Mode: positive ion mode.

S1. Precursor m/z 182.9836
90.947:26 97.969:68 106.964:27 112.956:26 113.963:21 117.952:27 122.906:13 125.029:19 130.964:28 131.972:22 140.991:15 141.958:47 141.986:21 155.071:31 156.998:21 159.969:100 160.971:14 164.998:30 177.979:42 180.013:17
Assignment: Likely inorganic or metal-containing ion. Retention 0.8 min.

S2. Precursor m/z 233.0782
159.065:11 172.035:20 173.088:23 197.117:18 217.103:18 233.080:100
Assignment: Tentative composition C11H14NaO4+. Another ion of the same compound would help confirm this. Retention 0.8 min.

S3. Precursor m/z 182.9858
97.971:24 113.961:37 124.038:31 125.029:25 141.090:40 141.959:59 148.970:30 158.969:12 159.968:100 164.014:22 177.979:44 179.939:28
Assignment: Likely inorganic or metal-containing ion. Retention 0.8 min.

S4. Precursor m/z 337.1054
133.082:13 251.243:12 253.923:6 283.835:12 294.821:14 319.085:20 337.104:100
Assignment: Tentative composition C18H18NaO5+. Another ion of the same compound would help confirm this. Retention 0.9 min.

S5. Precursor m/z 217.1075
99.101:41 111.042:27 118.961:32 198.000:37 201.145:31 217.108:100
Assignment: Tentative composition C10H17O5+. Another ion of the same compound would help confirm this. Retention 1.0 min.

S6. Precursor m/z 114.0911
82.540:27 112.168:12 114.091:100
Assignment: Tentative composition C6H12NO+. A better scan would help confirm this. Retention 1.0 min.

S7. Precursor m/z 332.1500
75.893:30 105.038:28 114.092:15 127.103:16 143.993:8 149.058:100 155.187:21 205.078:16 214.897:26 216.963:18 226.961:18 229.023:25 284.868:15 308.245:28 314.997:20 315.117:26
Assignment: Tentative composition C18H22NO5+. A better scan would help confirm this. Much of the strong signal is not assigned to this ion. Retention 1.0 min.

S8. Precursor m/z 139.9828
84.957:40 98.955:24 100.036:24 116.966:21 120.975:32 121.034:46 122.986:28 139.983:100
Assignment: Likely inorganic or metal-containing ion. Retention 1.1 min.

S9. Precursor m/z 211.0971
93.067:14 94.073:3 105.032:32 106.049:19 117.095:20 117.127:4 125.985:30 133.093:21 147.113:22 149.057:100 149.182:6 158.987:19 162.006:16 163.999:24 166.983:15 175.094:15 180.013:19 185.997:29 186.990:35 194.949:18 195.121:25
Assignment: Tentative composition C11H15O4+. A better scan would help confirm this. Much of the strong signal is not assigned to this ion. Retention 1.3 min.

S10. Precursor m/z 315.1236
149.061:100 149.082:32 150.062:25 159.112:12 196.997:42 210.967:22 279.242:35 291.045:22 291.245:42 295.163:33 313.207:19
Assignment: Tentative composition C18H19O5+. A better scan would help confirm this. Much of the strong signal is not assigned to this ion. Retention 1.3 min.

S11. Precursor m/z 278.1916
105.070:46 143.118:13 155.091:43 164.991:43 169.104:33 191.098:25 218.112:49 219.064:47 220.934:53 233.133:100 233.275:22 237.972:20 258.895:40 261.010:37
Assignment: Losses from the precursor: C2H7N to 233.133. Retention 1.3 min.

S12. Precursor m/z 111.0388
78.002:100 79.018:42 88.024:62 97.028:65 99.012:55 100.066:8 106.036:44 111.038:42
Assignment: Unassigned. Retention 1.4 min.

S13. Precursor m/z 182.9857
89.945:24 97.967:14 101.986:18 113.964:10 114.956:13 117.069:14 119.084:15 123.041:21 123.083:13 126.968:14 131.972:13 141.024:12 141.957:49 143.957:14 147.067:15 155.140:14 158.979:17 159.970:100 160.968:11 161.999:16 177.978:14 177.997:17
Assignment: Likely inorganic or metal-containing ion. A better scan would help confirm this. Retention 1.4 min.

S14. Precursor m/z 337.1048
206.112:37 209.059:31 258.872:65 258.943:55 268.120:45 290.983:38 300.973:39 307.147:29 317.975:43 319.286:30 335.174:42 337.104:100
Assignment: Tentative composition C18H18NaO5+. Another ion of the same compound would help confirm this. Much of the strong signal is not assigned to this ion. Retention 1.4 min.

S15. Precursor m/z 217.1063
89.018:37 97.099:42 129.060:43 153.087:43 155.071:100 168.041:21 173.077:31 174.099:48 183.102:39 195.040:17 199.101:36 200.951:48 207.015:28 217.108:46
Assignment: Tentative composition C10H17O5+. A better scan would help confirm this. Much of the strong signal is not assigned to this ion. Retention 1.6 min.

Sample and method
Species: Homo sapiens
Mass spectrometer: maXis
Clinical group: healthy
Material: skin swab
Extract: ethanol-water (1:1)
Method: C18 reverse phase, ESI positive, maXis
Dataset: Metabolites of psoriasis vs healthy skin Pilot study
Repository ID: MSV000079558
